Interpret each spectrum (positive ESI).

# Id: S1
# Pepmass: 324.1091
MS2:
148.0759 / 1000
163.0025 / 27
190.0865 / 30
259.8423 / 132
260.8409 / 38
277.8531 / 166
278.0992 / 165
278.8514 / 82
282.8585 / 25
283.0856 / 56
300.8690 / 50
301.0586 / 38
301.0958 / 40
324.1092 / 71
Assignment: Mass differences fit C6H8O6 to 148.0759. Ranked ion formulas (unconfirmed): C15H18NO7+ (score 0.34, explains 33%). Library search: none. CE 20.

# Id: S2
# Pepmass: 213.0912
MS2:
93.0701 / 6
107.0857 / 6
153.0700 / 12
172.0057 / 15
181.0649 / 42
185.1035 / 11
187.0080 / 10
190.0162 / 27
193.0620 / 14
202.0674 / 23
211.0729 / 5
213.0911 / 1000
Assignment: Best ion formula, uncertain: C14H13O2+. This spectrum alone may not be enough to confirm it. CE 15.

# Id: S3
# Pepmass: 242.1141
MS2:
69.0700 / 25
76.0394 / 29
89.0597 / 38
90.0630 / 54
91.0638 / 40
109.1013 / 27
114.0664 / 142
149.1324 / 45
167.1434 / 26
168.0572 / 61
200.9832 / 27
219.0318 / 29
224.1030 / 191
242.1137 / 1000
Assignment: Mass differences fit H2O to 224.1030. By mass alone: 149.1324 C11H17+, 114.0664 C4H8N3O+, 109.1013 C8H13+, 89.0597 C4H9O2+, 76.0394 C2H6NO2+, 69.0700 C5H9+. No confident formula. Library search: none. CE 20.

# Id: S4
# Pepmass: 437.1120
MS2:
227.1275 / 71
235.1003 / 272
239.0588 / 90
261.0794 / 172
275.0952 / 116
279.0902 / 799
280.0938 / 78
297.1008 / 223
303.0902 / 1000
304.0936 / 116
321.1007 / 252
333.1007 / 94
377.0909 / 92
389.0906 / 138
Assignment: Reads as metal adduct ion. CE 30.

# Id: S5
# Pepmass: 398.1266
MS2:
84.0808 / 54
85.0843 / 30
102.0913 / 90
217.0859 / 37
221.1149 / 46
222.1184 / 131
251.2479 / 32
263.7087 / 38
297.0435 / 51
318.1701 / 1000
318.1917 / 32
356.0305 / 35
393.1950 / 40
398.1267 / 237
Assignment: Best ion formula, uncertain: C18H24NO7S+. This scan alone may not settle the call. CE 20.
Fragment ions: m/z 84.0808 C5H10N+; m/z 102.0913 C5H12NO+; m/z 297.0435 C13H13O6S+; m/z 318.1701 C18H24NO4+ (SO3 lost); m/z 398.1267 C18H24NO7S+ precursor

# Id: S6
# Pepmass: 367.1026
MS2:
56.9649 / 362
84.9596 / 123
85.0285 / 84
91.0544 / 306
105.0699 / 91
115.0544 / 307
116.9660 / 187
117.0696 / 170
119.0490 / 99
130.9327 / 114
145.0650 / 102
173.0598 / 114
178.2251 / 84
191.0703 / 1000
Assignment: Likely formula C17H18O9 ([M+H]+, ion C17H19O9+). CE 80.
Fragment ions: m/z 85.0285 C4H5O2+; m/z 91.0544 C7H7+; m/z 105.0699 C8H9+; m/z 115.0544 C9H7+; m/z 117.0696 C9H9+; m/z 119.0490 C8H7O+; m/z 145.0650 C10H9O+; m/z 173.0598 C11H9O2+; m/z 191.0703 C11H11O3+

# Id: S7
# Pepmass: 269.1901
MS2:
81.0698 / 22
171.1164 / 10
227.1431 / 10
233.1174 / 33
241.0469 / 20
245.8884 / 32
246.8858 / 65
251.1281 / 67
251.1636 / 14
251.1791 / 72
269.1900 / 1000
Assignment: The ion is C19H25O+. Possibly formed in the source. CE 10.

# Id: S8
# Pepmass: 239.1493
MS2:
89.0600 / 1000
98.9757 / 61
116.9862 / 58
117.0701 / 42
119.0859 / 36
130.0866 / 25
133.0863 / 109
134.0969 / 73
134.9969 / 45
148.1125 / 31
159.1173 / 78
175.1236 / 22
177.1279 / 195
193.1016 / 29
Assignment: [M+H]+ of C10H22O6; a weak lead is pentaethylene glycol, OCCOCCOCCOCCOCCO or something close to it. Likely class: Organooxygen compounds. CE 30.
Fragment ions: m/z 89.0600 C4H9O2+; m/z 117.0701 C9H9+; m/z 133.0863 C6H13O3+
Structure candidates for C10H22O6 [M+H]+, most likely first: pentaethylene glycol, OCCOCCOCCOCCOCCO, p=0.43; 2-[2-[1-[2-(2-hydroxyethoxy)ethoxy]ethoxy]ethoxy]ethanol, CC(OCCOCCO)OCCOCCO, p=0.03; something else, p=0.54

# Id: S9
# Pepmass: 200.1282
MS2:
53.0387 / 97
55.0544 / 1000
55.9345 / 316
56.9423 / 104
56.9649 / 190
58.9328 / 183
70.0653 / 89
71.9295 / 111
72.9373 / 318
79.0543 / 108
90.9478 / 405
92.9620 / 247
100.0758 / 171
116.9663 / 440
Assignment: The ion is C10H18NO3+. Some main peaks are unassigned, so the spectrum may be mixed. CE 80.

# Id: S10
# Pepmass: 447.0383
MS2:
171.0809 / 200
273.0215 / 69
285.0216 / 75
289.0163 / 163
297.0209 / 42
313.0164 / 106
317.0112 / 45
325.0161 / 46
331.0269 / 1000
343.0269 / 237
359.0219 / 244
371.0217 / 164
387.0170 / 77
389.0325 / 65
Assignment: Ranked ion formulas (unconfirmed): C20H15O10S+ (score 0.62, explains 92%). Under C20H15O10S+: main product ions: 389.0325 C18H13O8S+, 387.0170 C18H11O8S+, 371.0217 C18H11O7S+, 359.0219 C17H11O7S+, 343.0269 C17H11O6S+, 331.0269 C16H11O6S+, 325.0161 C17H9O5S+, 317.0112 C15H9O6S+, 313.0164 C16H9O5S+, 289.0163 C14H9O5S+, 285.0216 C15H9O4S+, 273.0215 C14H9O4S+, 171.0809 C12H11O+. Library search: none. CE 25.

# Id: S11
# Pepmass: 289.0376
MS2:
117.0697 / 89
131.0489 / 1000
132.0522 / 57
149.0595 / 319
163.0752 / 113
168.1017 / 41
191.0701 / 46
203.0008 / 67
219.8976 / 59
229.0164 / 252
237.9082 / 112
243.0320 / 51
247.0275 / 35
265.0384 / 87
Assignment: Likely formula C11H12O7S ([M+H]+, ion C11H13O7S+). CE 20.
Fragment ions: m/z 117.0697 C9H9+; m/z 131.0489 C9H7O+; m/z 149.0595 C9H9O2+; m/z 163.0752 C10H11O2+; m/z 191.0701 C11H11O3+ (H2O4S lost); m/z 203.0008 C7H7O5S+ (C4H6O2 lost); m/z 229.0164 C9H9O5S+ (C2H4O2 lost); m/z 243.0320 C10H11O5S+ (CH2O2 lost)
Structure candidates, most likely first: O=C1CCC(Cc2ccc(O)c(OS(=O)(=O)O)c2)O1 as [M+H]+, p=0.05; O=C1CCC(Cc2ccc(OS(=O)(=O)O)c(O)c2)O1 as [M+H]+, p=0.03; 4-hydroxy-5-(4-hydroxy-3-sulfooxyphenyl)pentanoic acid, O=C(O)CCC(O)Cc1ccc(O)c(OS(=O)(=O)O)c1 as [M+H-H2O]+, p=0.03; something else, p=0.89

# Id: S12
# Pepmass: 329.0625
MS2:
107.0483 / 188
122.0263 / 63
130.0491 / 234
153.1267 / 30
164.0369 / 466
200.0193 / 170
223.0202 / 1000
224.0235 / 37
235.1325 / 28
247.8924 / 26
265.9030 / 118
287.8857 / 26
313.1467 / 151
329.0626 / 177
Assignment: Likely formula C13H16N2O4S2 ([M+H]+, ion C13H17N2O4S2+). This scan alone may not settle the call. CE 10.
Fragment ions: m/z 122.0263 C3H8NO2S+; m/z 130.0491 C5H8NO3+; m/z 200.0193 C8H10NOS2+; m/z 223.0202 C6H11N2O3S2+; m/z 329.0626 C13H17N2O4S2+ precursor

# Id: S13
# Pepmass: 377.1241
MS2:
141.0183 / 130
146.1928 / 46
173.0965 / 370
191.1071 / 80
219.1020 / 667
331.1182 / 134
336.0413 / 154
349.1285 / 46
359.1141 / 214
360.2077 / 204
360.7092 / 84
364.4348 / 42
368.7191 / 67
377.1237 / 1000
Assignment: Best ion formula, uncertain: C19H21O8+. This scan alone may not settle the call. CE 10.
Fragment ions: m/z 141.0183 C6H5O4+; m/z 173.0965 C12H13O+; m/z 191.1071 C12H15O2+; m/z 219.1020 C13H15O3+; m/z 331.1182 C18H19O6+ (CH2O2 lost); m/z 349.1285 C18H21O7+ (CO lost); m/z 359.1141 C19H19O7+ (H2O lost); m/z 377.1237 C19H21O8+ precursor

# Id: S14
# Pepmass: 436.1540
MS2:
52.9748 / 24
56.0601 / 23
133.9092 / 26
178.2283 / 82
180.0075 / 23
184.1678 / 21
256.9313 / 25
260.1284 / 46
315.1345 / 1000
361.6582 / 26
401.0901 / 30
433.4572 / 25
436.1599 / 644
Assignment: Ranked ion formulas (unconfirmed): C20H26N3O6S+ (score 0.30, explains 42%). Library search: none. CE 10.

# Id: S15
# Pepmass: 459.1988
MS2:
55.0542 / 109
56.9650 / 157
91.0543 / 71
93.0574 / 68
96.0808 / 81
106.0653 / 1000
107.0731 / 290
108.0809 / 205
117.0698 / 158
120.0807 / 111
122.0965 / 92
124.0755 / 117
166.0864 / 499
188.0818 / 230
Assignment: Best ion formula, uncertain: C20H31N2O10+. This scan alone may not settle the call. CE 80.
Fragment ions: m/z 55.0542 C4H7+; m/z 91.0543 C7H7+; m/z 96.0808 C6H10N+; m/z 106.0653 C7H8N+; m/z 107.0731 C7H9N+•; m/z 108.0809 C7H10N+; m/z 117.0698 C9H9+; m/z 120.0807 C8H10N+; m/z 122.0965 C8H12N+; m/z 124.0755 C7H10NO+; m/z 166.0864 C9H12NO2+

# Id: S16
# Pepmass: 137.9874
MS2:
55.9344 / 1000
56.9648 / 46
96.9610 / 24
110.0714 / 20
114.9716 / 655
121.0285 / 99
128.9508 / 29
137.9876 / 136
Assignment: Reads as inorganic or metal-containing ion. CE 30.

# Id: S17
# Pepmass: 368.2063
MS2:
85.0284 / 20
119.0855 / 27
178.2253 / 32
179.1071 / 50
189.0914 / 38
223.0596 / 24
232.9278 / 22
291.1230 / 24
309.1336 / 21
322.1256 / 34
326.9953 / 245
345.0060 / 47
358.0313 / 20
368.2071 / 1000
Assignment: Best ion formula, uncertain: C19H30NO6+. This scan alone may not settle the call. CE 20.

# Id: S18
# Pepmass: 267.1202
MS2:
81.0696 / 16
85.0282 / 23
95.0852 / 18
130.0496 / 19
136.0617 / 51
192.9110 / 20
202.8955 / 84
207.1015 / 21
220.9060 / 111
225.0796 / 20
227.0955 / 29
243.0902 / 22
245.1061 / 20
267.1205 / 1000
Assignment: By mass alone: 136.0617 C5H6N5+, 130.0496 C5H8NO3+, 95.0852 C7H11+, 85.0282 C4H5O2+, 81.0696 C6H9+. No confident formula. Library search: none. CE 25.

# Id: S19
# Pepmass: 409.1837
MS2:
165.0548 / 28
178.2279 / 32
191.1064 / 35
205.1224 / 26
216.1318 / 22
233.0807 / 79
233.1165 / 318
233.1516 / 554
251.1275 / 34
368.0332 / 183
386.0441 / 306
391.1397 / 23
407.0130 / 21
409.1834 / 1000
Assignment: Best ion formula, uncertain: C16H34KO9+. This ion alone may not settle the call. CE 20.

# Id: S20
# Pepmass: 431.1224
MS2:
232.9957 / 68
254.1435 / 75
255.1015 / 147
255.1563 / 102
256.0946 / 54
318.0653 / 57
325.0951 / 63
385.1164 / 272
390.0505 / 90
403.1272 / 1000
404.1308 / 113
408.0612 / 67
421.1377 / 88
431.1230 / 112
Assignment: Mass differences fit CO to 403.1272, CH2O2 to 385.1164. No confident formula. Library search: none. CE 25.

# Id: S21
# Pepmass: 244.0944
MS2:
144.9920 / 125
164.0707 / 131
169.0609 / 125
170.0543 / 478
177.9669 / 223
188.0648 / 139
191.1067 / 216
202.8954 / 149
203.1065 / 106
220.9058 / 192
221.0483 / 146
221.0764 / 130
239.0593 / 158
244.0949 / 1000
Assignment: By mass alone: 169.0609 C7H9N2O3+. No confident formula. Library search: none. CE 20.

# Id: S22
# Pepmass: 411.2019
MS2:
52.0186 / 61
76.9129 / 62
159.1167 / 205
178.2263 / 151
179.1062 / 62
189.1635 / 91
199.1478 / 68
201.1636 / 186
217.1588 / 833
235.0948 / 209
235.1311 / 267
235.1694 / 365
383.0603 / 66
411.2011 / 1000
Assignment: Mass differences fit C6H8O6 to 235.1694. By mass alone: 159.1167 C12H15+, 52.0186 C3H2N+. No confident formula. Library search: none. CE 15.

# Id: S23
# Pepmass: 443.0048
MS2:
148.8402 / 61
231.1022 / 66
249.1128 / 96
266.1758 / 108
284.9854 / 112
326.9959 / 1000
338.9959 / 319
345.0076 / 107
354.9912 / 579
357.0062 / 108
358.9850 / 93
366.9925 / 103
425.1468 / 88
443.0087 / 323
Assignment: Ranked ion formulas (unconfirmed): C18H12NaO10S+ (score 0.23, explains 54%). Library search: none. CE 20.

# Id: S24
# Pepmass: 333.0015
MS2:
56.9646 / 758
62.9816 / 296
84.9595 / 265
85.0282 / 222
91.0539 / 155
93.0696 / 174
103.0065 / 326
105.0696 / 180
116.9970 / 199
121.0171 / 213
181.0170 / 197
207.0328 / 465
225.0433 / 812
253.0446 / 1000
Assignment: Mass differences fit SO3 to 253.0446. By mass alone: 105.0696 C8H9+, 93.0696 C7H9+, 91.0539 C7H7+, 85.0282 C4H5O2+. No confident formula. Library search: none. CE 50.

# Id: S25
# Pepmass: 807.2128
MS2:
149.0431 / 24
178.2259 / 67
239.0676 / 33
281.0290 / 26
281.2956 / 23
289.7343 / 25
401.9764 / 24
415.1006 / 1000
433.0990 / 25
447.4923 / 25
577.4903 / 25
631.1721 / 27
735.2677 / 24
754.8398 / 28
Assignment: Best ion formula, uncertain: C38H40NaO18+. This scan alone may not settle the call. CE 10.
Fragment ions: m/z 415.1006 C19H20NaO9+

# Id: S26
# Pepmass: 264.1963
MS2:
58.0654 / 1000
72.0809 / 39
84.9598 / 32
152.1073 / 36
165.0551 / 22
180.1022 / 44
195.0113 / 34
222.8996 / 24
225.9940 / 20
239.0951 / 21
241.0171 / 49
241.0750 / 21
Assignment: [M+H]+ of C16H25NO2; a weak lead is Tramadol, COc1cccc(C2(O)CCCCC2CN(C)C)c1 or something close to it. CE 25.
Fragment ions: m/z 58.0654 C3H8N+; m/z 180.1022 C10H14NO2+ (C6H12 lost)
Structure candidates for C16H25NO2 [M+H]+, most likely first: Tramadol, COc1cccc(C2(O)CCCCC2CN(C)C)c1, p=0.35; Desvenlafaxine, CN(C)CC(c1ccc(O)cc1)C1(O)CCCCC1, p=0.10; CC1CCCC(CN(C)C)C1(O)c1cccc(O)c1, p=0.07; 3-[2-[(dimethylamino)methyl]-1-methoxycyclohexyl]phenol, COC1(c2cccc(O)c2)CCCCC1CN(C)C, p=0.03; CC1CCC(CN(C)C)C(O)(c2cccc(O)c2)C1, p=0.03; something else, p=0.42

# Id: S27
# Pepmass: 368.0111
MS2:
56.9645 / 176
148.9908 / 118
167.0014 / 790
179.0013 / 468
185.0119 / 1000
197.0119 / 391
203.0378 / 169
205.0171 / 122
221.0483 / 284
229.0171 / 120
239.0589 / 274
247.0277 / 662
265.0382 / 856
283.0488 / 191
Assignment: Reads as metal adduct ion. CE 50.

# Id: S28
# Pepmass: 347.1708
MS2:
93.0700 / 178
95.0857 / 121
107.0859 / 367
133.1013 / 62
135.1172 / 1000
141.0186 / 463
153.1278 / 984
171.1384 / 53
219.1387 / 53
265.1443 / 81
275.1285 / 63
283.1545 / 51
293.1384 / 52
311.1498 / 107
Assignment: Likely formula C16H26O8 ([M+H]+, ion C16H27O8+). CE 25.
Fragment ions: m/z 93.0700 C7H9+; m/z 95.0857 C7H11+; m/z 107.0859 C8H11+; m/z 133.1013 C10H13+; m/z 135.1172 C10H15+; m/z 141.0186 C6H5O4+; m/z 153.1278 C10H17O+; m/z 171.1384 C10H19O2+; m/z 219.1387 C14H19O2+; m/z 265.1443 C15H21O4+ (CH6O4 lost); m/z 275.1285 C16H19O4+ (H8O4 lost); m/z 283.1545 C15H23O5+ (CH2O2 + H2O lost); m/z 293.1384 C16H21O5+ (3 H2O lost); m/z 311.1498 C16H23O6+ (2 H2O lost)

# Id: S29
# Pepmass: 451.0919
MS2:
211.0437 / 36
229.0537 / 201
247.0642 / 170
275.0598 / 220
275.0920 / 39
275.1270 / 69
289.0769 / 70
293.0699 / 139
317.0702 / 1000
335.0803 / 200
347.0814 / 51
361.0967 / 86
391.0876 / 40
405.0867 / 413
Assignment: Mass differences fit CH2O2 to 405.0867, C6H8O6 to 275.0598. Ranked ion formulas (unconfirmed): C18H19N4O8S+ (score 0.32, explains 89%). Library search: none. CE 25.

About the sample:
Organism listed for the study: Homo sapiens
Study: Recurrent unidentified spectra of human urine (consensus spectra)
